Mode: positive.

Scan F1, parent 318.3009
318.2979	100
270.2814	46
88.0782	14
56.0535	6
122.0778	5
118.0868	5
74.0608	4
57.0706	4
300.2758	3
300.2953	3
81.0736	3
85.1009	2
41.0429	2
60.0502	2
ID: Tentatively N,N-bis(2-hydroxyethyl)tetradecan-1-amine oxide, CCCCCCCCCCCCCC[N+]([O-])(CCO)CCO or a related isomer (C18H39NO3, [M+H]+). This scan alone may not settle the call. Observed at 6.7 min.
Chance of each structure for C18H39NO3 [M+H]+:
N,N-bis(2-hydroxyethyl)tetradecan-1-amine oxide, CCCCCCCCCCCCCC[N+]([O-])(CCO)CCO, p=0.64
other, p=0.36
Fragment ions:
57.0706 = C4H9+
74.0608 = C3H8NO+
85.1009 = C6H13+
118.0868 = C5H12NO2+
270.2814 = C17H36NO+ loss of CH4O2
318.2979 = precursor

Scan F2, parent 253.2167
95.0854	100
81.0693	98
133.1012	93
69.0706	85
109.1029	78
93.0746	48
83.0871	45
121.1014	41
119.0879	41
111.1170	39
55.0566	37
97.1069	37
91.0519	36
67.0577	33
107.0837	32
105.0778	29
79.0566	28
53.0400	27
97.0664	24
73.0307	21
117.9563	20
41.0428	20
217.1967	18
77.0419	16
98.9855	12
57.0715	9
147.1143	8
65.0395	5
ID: Composition C16H29O2+; not identified further. Much of the strong signal is not assigned to this ion. Observed at 6.8 min.

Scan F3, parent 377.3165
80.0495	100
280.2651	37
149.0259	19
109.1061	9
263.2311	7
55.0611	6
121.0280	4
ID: Composition C23H41N2O2+; not identified further. This scan alone may not settle the call. Observed at 6.8 min.
Fragment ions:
80.0495 = C5H6N+
121.0280 = C7H5O2+
280.2651 = C18H34NO+ loss of C5H7NO

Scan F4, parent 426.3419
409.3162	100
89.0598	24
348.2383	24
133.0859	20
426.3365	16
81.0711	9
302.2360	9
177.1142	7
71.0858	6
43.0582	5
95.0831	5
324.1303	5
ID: Ion C21H48NO7+, likely [M+NH4]+ of C21H44O7; structure open. Observed at 6.8 min.
Chance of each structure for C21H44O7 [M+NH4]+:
CCCCCCCCCOCCOCCOCCOCCOCCOCCO, p=0.52
other, p=0.48
Fragment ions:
71.0858 = C5H11+
81.0711 = C6H9+
89.0598 = C4H9O2+
133.0859 = C6H13O3+
409.3162 = C21H45O7+ loss of NH3

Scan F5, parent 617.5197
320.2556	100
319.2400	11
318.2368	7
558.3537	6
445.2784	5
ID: Ion formula probably C36H70N2NaO4+. Observed at 6.8 min.
Fragment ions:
320.2556 = C18H35NNaO2+

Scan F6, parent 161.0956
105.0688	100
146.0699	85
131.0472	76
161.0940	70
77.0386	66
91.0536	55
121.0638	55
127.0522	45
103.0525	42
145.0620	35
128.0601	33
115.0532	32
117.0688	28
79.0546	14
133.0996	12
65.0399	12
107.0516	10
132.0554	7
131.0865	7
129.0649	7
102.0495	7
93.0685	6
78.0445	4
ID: Neutral losses: C2H6O to 115.0532. By mass alone: 131.0865 C10H11+, 79.0546 C6H7+, 77.0386 C6H5+, 65.0399 C5H5+. Observed at 6.8 min.

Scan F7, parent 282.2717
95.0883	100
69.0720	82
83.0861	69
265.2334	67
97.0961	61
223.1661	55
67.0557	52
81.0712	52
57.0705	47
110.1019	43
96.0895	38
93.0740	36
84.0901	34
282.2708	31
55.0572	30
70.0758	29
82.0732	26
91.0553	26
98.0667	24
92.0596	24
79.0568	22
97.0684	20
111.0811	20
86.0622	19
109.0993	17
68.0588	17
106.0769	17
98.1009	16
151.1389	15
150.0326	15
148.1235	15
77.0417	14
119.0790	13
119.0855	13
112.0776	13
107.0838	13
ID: By mass alone: 81.0712 C6H9+, 67.0557 C5H7+, 57.0705 C4H9+. Observed at 6.8 min.

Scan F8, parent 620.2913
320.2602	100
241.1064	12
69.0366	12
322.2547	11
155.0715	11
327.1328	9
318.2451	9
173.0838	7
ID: Formula candidates: C28H46NO14+ 0.24. Observed at 6.8 min.

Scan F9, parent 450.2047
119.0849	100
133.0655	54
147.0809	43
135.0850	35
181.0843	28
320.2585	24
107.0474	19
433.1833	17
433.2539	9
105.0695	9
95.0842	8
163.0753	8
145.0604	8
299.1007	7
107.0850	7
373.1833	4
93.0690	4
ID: By mass alone: 145.0604 C5H9N2O3+. Formula candidates: C22H32N3O5S+ 0.11. Observed at 6.8 min.

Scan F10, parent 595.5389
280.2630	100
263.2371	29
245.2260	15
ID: Ion formula probably C36H71N2O4+. Observed at 6.8 min.
Fragment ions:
245.2260 = C18H29+
263.2371 = C18H31O+
280.2630 = C18H34NO+

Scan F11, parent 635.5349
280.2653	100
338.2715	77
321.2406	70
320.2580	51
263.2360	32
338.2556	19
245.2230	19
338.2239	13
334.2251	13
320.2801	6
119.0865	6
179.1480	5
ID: By mass alone: 119.0865 C9H11+. Formula candidates: C38H71N2O5+ 0.25. Observed at 6.8 min.

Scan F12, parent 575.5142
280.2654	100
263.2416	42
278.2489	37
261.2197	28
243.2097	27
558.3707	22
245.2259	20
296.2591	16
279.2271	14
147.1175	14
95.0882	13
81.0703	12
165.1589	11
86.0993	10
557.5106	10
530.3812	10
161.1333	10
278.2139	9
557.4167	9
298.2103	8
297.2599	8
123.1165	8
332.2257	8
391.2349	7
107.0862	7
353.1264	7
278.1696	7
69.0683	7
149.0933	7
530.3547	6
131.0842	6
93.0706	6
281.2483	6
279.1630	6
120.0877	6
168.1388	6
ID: Ion formula probably C36H67N2O3+. Observed at 6.9 min.
Fragment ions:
81.0703 = C6H9+
93.0706 = C7H9+
107.0862 = C8H11+
123.1165 = C9H15+
147.1175 = C11H15+
149.0933 = C5H13N2O3+
161.1333 = C12H17+
168.1388 = C10H18NO+
243.2097 = C18H27+
245.2259 = C18H29+
278.2139 = C17H28NO2+
278.2489 = C18H32NO+
280.2654 = C18H34NO+
281.2483 = C18H33O2+
296.2591 = C18H34NO2+
297.2599 = C22H33+

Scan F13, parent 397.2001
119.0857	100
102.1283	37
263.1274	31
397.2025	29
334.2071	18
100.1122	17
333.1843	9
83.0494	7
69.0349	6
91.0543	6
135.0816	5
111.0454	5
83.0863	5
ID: Ion C24H29O5+, likely [M+H]+ of C24H28O5; structure open. This scan alone may not settle the call. Observed at 6.9 min.
Chance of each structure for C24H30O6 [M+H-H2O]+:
Dimethyldibenzylidene sorbitol, Cc1ccc(C2OC3COC(c4ccc(C)c(C)c4)OC3C(C(O)CO)O2)cc1C, p=0.17
Cc1ccc(C)c(C2OC3COC(c4cc(C)ccc4C)OC3C(C(O)CO)O2)c1, p=0.04
other, p=0.79
Fragment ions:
69.0349 = C4H5O+
83.0494 = C5H7O+
83.0863 = C6H11+
91.0543 = C7H7+
111.0454 = C6H7O2+
119.0857 = C9H11+
135.0816 = C9H11O+
263.1274 = C15H19O4+
333.1843 = C23H25O2+ loss of CH2O2 + H2O
397.2025 = precursor

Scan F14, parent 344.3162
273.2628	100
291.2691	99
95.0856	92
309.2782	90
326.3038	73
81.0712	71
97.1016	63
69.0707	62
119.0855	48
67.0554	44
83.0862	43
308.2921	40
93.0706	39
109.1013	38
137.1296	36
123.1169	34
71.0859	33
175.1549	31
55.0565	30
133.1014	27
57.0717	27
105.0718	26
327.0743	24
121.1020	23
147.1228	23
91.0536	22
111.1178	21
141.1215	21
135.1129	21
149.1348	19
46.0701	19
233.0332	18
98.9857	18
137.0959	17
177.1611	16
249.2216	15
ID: Ion formula probably C20H42NO3+. Observed at 6.9 min.
Fragment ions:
67.0554 = C5H7+
69.0707 = C5H9+
71.0859 = C5H11+
81.0712 = C6H9+
83.0862 = C6H11+
91.0536 = C7H7+
93.0706 = C7H9+
95.0856 = C7H11+
97.1016 = C7H13+
109.1013 = C8H13+
111.1178 = C8H15+
119.0855 = C9H11+
121.1020 = C9H13+
123.1169 = C9H15+
133.1014 = C10H13+
137.0959 = C9H13O+
249.2216 = C17H29O+ loss of C3H13NO2
291.2691 = C20H35O+ loss of 2 H2O + NH3
309.2782 = C20H37O2+ loss of H2O + NH3
326.3038 = C20H40NO2+ loss of H2O

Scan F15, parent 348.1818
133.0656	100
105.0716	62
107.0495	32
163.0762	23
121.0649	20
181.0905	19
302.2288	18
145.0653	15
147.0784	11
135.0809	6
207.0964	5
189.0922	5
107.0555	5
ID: Ion C19H26NO5+, likely [M+NH4]+ of C19H22O5; structure open. Observed at 6.9 min.
Chance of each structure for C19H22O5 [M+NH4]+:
OCC(O)COc1ccc(Cc2ccc(OCC3CO3)cc2)cc1, p=0.18
OCC(O)COc1ccccc1Cc1ccccc1OCC1CO1, p=0.06
OCC(O)COc1ccccc1Cc1ccc(OCC2CO2)cc1, p=0.05
other, p=0.71
Fragment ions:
107.0495 = C7H7O+
121.0649 = C8H9O+
133.0656 = C9H9O+
135.0809 = C9H11O+
145.0653 = C10H9O+
163.0762 = C10H11O2+
189.0922 = C12H13O2+

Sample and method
Source given for the study: unidentified soil organisms
Acquired on: TripleTOF 5600
Study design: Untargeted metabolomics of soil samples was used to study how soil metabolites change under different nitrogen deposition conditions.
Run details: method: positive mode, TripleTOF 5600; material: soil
Dataset: Nitrogen deposition soil samples
Keywords: untargeted soil metabolomics
